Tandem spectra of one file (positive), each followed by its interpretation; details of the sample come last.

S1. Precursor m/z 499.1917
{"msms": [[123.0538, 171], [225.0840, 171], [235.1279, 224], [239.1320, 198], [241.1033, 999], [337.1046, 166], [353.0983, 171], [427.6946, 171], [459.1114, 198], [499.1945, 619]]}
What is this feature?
Tentative formulas, best first: C26H32ClN4O2S+ 0.11. Retention time: 2.8 min.

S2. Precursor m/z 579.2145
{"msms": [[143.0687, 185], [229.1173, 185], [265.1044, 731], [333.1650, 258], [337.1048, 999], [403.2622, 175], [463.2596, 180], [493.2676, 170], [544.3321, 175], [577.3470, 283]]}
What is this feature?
Tentative formulas, best first: C26H35N4O9S+ 0.20. Retention time: 4.5 min.

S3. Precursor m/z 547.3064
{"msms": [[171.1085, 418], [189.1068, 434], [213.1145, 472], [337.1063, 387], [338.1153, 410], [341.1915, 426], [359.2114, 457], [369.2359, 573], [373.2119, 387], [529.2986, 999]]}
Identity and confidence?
Mass differences fit H2O to 529.2986. Retention time: 4.8 min.

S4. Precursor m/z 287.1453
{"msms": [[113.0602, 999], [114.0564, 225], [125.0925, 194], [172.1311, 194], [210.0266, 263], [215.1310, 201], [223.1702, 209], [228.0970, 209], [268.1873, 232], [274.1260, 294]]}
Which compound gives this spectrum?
Mass differences fit C6H10O5 to 125.0925. Small ions: 114.0564 C5H8NO2+. Retention time: 4.8 min.

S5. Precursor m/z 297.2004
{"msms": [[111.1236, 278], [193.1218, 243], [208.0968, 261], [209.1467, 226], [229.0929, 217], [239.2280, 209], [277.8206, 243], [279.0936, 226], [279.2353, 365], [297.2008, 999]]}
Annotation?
Tentative composition C15H30NaO4+. This ion alone may not settle the call. Much of the strong signal is not assigned to this ion. Retention time: 4.9 min.

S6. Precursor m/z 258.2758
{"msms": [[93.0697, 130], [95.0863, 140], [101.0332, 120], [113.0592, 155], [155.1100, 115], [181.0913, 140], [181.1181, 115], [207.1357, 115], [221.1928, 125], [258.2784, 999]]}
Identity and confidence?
Tentative composition C16H36NO+. This scan alone may not settle the call. Retention time: 5.6 min.

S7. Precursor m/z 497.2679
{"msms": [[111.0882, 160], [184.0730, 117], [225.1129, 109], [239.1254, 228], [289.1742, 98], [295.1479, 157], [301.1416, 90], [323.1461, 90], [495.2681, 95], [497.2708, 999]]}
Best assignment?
Not annotated. Retention time: 5.9 min.

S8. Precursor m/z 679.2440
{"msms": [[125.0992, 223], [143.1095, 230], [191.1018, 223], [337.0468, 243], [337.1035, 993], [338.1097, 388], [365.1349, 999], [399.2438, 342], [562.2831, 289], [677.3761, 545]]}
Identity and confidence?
Tentative composition C35H35N8O5S+. Retention time: 6.0 min.
Ranked candidates for C35H34N8O5S [M+H]+: [C-]#[N+]C(=Cc1cc2c(s1)-c1ccc(N(C)CCOC(=O)NCc3ccc(COc4nc(N)nc5nc[nH]c45)cc3)cc1C2(C)C)C(=O)OC (0.21) | COC(=O)C(C#N)=Cc1cc2c(s1)-c1ccc(N(C)CCOC(=O)NCc3ccc(COc4nc(N)nc5nc[nH]c45)cc3)cc1C2(C)C (0.08) | other (0.71)

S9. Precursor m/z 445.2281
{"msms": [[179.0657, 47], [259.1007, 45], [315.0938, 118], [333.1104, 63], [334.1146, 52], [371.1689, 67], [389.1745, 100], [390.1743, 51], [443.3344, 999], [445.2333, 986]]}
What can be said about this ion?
Tentative composition C20H39NaO7P+. Retention time: 6.8 min.

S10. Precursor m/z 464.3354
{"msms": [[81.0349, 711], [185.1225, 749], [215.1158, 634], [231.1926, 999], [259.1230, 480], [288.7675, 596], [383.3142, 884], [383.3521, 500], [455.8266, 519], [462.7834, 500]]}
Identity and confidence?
No confident match or formula. Retention time: 7.8 min.

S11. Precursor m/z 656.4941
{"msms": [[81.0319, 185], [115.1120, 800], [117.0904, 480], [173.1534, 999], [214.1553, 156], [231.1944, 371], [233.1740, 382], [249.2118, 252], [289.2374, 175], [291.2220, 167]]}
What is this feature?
Tentative composition C33H70NO11+. Retention time: 9.1 min.
Fragment ions: 81.0319: C5H5O+ | 115.1120: C7H15O+ | 117.0904: C6H13O2+ | 173.1534: C10H21O2+ | 231.1944: C13H27O3+ | 233.1740: C12H25O4+ | 289.2374: C16H33O4+

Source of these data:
Species: Homo sapiens
MS platform: maXis
Sample metadata: clinical group: healthy; method: reverse phase C18, positive ESI, Maxis Impact II; material: skin swab, lower back; time: Week 3
Project: Lululemon clothes study
